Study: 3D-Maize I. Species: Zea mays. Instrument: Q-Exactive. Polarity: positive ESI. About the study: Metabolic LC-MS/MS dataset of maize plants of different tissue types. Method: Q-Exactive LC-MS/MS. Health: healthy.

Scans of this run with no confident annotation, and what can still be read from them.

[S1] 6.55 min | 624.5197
very strong, > 50 %:
259.2054 [C18H27O+],313.2735 [C19H37O3+]
strong, 20–50 %:
81.0705 [C6H9+],93.0703 [C7H9+],95.0860 [C7H11+],105.0702 [C8H9+],109.1015 [C8H13+],119.0872,121.1029,133.1012 [C10H13+],135.1186,145.1031,147.1187,159.1170 [C12H15+],161.1323 [C12H17+],165.0910 [C10H13O2+],241.1950 [C18H25+],260.2087,275.2007 [C18H27O2+],314.2763,333.2418 [C21H33O3+]
medium, 5–20 %:
85.1025
Ion formula probably C37H70NO6+.

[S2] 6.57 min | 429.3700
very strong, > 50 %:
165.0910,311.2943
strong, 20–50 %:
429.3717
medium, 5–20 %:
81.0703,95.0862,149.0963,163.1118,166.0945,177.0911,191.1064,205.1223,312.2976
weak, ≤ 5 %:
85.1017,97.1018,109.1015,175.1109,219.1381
Small ions: 149.0963 C10H13O+, 95.0862 C7H11+, 81.0703 C6H9+. Candidate ion formulas, none certain: C24H49N2O4+, score 0.47; C27H50NaO2+, score 0.09. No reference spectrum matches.

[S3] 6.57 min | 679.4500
very strong, > 50 %:
437.1874 [C26H30O4P+],439.2024,493.2496 [C30H38O4P+],495.2656 [C30H40O4P+],549.3124 [C34H46O4P+],605.3750 [C38H54O4P+],661.4391 [C42H62O4P+]
strong, 20–50 %:
381.1243 [C22H22O4P+],383.1404 [C22H24O4P+],494.2540,496.2703,550.3173,551.3267,606.3776,607.3912 [C38H56O4P+],662.4404
medium, 5–20 %:
327.0840,339.0777 [C19H16O4P+],395.1395,438.1940,440.2144 [C26H33O4P+•],663.4493
Ion formula probably C42H64O5P+. This scan alone may not settle the call. Estimated probability 0.62.

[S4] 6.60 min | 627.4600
very strong, > 50 %:
315.1929 [C18H28NaO3+],349.1985 [C18H30NaO5+],371.2190 [C21H32NaO4+]
strong, 20–50 %:
95.0860 [C7H11+],191.1073 [C12H15O2+],316.1970,351.2138 [C18H32NaO5+]
medium, 5–20 %:
81.0713,93.0715,107.0870,109.1028,119.0869,121.1027,123.1184,135.1187,149.1343,313.2789,317.2082 [C18H30NaO3+],350.2080,355.0771,372.2300,373.2425
C37H64NaO6+; most likely C37H64O6 as [M+Na]+. No structure assigned. Estimated probability 0.80.

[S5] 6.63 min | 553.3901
very strong, > 50 %:
313.1806 [C15H30NaO3S+]
strong, 20–50 %:
314.1837,553.3895 [C30H58NaO5S+ (precursor)]
medium, 5–20 %:
263.1981 [C15H28NaO2+]
weak, ≤ 5 %:
315.1776
C30H58NaO5S+; most likely C30H58O5S as [M+Na]+. No structure assigned. Estimated probability 0.71.
Ranked candidates for C30H58O5S [M+Na]+: Didodecyl 3,3'-sulphinylbispropionate, CCCCCCCCCCCCOC(=O)CC[S+]([O-])CCC(=O)OCCCCCCCCCCCC (0.37); something else (0.63)

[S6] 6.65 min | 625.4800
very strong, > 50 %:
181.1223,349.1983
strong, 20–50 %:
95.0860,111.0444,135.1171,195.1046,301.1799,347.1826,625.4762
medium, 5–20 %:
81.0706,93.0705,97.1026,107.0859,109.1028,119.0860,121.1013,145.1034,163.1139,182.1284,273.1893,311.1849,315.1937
Small ions: 135.1171 C10H15+, 121.1013 C9H13+, 119.0860 C9H11+, 111.0444 C6H7O2+, 107.0859 C8H11+, 95.0860 C7H11+, 93.0705 C7H9+, 81.0706 C6H9+. Candidate ion formulas, none certain: C35H65N2O7+, score 0.12. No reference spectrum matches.

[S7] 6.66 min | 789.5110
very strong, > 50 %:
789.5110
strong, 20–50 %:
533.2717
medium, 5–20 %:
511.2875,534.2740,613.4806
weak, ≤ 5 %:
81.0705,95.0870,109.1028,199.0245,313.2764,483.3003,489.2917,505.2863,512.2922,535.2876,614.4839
Losses from the precursor: C6H8O6 to 613.4806. Small ions: 81.0705 C6H9+. No confident formula. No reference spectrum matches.

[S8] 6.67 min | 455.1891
very strong, > 50 %:
455.1886 [C20H32NaO10+ (precursor)]
medium, 5–20 %:
187.0366 [C9H8NaO3+],188.0400
weak, ≤ 5 %:
81.0712,83.0868,87.0457,95.0871,97.1021,109.1024 [C8H13+],119.0869,189.0441
Tentatively 1,4,7,14,17,20-hexaoxacyclohexacosane-8,13,21,26-tetrone, O=C1CCCCC(=O)OCCOCCOC(=O)CCCCC(=O)OCCOCCO1 (C20H32O10, [M+Na]+). Class: Carboxylic acids and derivatives. This ion alone may not settle the call. Estimated probability 0.60.

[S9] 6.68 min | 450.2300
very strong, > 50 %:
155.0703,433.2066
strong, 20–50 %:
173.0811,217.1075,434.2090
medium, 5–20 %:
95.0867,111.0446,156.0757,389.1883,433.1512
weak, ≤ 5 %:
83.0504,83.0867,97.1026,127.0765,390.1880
Small ions: 111.0446 C6H7O2+. Candidate ion formulas, none certain: C24H36NO5S+, score 0.31. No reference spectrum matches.

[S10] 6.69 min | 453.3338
very strong, > 50 %:
187.0366 [C9H8NaO3+]
strong, 20–50 %:
453.3334 [C28H46NaO3+ (precursor)]
medium, 5–20 %:
188.0398
Ion formula probably C28H46NaO3+. Estimated probability 0.58.
Ranked candidates for C28H46O3 [M+Na]+: Cc1c(O)cc2c(c1C=O)OC(C)(CCCC(C)CCCC(C)CCCC(C)C)CC2 (0.11); Cc1cc(O)c(C=O)c2c1OC(C)(CCCC(C)CCCC(C)CCCC(C)C)CC2 (0.10); CC(=O)c1c(O)ccc2c1OC(C)(CCCC(C)CCCC(C)CCCC(C)C)CC2 (0.06); CC(=O)c1cc2c(cc1O)OC(C)(CCCC(C)CCCC(C)CCCC(C)C)CC2 (0.04); something else (0.69)

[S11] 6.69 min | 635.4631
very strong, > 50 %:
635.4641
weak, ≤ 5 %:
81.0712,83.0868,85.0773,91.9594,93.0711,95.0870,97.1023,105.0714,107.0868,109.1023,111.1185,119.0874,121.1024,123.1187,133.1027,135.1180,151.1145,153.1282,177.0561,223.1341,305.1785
Ion formula probably C34H68O8P+. This scan alone may not settle the call.

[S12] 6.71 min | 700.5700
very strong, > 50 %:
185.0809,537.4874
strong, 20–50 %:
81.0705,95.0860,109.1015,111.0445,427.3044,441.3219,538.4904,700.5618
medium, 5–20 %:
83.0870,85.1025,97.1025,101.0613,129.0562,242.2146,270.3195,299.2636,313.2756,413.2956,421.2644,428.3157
Small ions: 111.0445 C6H7O2+, 109.1015 C8H13+, 95.0860 C7H11+, 81.0705 C6H9+. No confident formula. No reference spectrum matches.

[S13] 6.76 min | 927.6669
very strong, > 50 %:
927.6669 [C57H92NaO8+ (precursor)]
strong, 20–50 %:
333.2036 [C18H30NaO4+],649.4444 [C39H62NaO6+]
medium, 5–20 %:
79.0556,81.0713,93.0704 [C7H9+],95.0869,121.1028,334.2061,650.4454
weak, ≤ 5 %:
95.0500,105.0711 [C8H9+],107.0872,119.0866,131.0868,133.1030,135.1180 [C10H15+],159.1189,315.1953,333.1672 [C17H26NaO5+],651.4632,861.4852
Ion formula probably C57H92NaO8+.

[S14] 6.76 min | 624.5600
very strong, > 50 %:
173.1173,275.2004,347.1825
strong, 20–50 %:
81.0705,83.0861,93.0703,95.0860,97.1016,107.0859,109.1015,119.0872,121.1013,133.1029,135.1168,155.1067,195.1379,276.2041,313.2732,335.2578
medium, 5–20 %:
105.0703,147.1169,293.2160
Small ions: 147.1169 C11H15+, 135.1168 C10H15+, 121.1013 C9H13+, 109.1015 C8H13+, 107.0859 C8H11+, 105.0703 C8H9+, 97.1016 C7H13+, 95.0860 C7H11+, 93.0703 C7H9+, 83.0861 C6H11+, 81.0705 C6H9+. No confident formula. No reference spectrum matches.

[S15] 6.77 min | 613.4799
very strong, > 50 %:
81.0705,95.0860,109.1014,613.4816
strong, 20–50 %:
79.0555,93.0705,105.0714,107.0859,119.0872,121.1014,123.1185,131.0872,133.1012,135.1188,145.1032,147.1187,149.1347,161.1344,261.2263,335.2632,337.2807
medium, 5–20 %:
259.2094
Composition C39H65O5+; not identified further. This scan alone may not settle the call.

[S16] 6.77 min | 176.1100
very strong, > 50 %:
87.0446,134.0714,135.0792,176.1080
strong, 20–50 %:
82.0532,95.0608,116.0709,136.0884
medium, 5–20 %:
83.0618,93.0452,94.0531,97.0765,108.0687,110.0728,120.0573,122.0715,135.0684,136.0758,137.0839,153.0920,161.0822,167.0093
No confident formula. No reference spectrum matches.

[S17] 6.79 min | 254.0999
very strong, > 50 %:
87.0446 [C4H7O2+],172.0968 [C8H14NO3+]
medium, 5–20 %:
173.1004,186.1125 [C9H16NO3+],194.0788 [C8H13NNaO3+],254.0995 [C10H17NNaO5+ (precursor)]
weak, ≤ 5 %:
86.0606,101.0601 [C5H9O2+]
Tentatively 2-[acetyl(2-acetyloxyethyl)amino]ethyl acetate, CC(=O)OCCN(CCOC(C)=O)C(C)=O (C10H17NO5, [M+Na]+). Class: Carboxylic acids and derivatives. Estimated probability 0.65.
Ranked candidates for C10H17NO5 [M+Na]+: 2-[acetyl(2-acetyloxyethyl)amino]ethyl acetate, CC(=O)OCCN(CCOC(C)=O)C(C)=O (0.65); something else (0.35)

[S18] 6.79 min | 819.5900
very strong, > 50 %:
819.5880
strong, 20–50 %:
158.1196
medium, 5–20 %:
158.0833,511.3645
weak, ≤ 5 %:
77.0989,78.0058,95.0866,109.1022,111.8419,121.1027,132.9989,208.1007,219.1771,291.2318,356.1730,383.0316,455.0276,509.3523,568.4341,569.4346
Ion formula probably C48H84O8P+.

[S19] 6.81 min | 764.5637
very strong, > 50 %:
764.5636 [C42H79NNaO9+ (precursor)]
weak, ≤ 5 %:
95.0869,107.0871,195.0054,304.2627 [C18H35NNaO+],305.2717 [C20H35NO+•],348.2879 [C20H39NNaO2+],482.3085 [C24H45NNaO7+],483.3121
Probably HexCer 36:2;O3, C42H79NO9, as [M+Na]+. This scan alone may not settle the call. Estimated probability 0.76.

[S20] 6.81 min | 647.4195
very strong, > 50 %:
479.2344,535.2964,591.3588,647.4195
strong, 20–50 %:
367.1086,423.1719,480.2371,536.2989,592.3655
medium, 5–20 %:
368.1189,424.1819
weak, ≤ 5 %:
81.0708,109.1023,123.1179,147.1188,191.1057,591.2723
Losses from the precursor: C4H8 to 591.3588. No confident formula. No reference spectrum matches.

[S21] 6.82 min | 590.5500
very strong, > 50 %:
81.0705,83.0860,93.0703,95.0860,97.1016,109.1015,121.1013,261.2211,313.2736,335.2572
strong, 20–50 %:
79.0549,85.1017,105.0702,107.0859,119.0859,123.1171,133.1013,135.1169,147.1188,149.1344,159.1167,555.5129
Losses from the precursor: H2O + NH3 to 555.5129. Candidate ion formulas, none certain: C38H72NO3+, score 0.82. If C38H72NO3+: peaks explained: 555.5129 C38H67O2+, 313.2736 C19H37O3+, 261.2211 C18H29O+, 159.1167 C12H15+, 135.1169 C10H15+, 133.1013 C10H13+, 121.1013 C9H13+, 119.0859 C9H11+, 109.1015 C8H13+, 107.0859 C8H11+, 105.0702 C8H9+, 97.1016 C7H13+, 95.0860 C7H11+, 93.0703 C7H9+, 85.1017 C6H13+, 83.0860 C6H11+, 81.0705 C6H9+, 79.0549 C6H7+. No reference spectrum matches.

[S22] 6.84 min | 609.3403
very strong, > 50 %:
609.3393 [C34H50NaO8+ (precursor)]
medium, 5–20 %:
81.0713,95.0869,313.2733 [C19H37O3+],337.2740 [C21H37O3+]
weak, ≤ 5 %:
83.0868,89.0611,93.0712,97.1022 [C7H13+],107.0870,109.1025 [C8H13+],123.1181,135.1180 [C10H15+],137.1340,147.1176 [C11H15+],151.0886,195.1041,262.2527,333.2086 [C20H29O4+],575.5146
Ion formula probably C34H50NaO8+. This scan alone may not settle the call. Estimated probability 0.77.
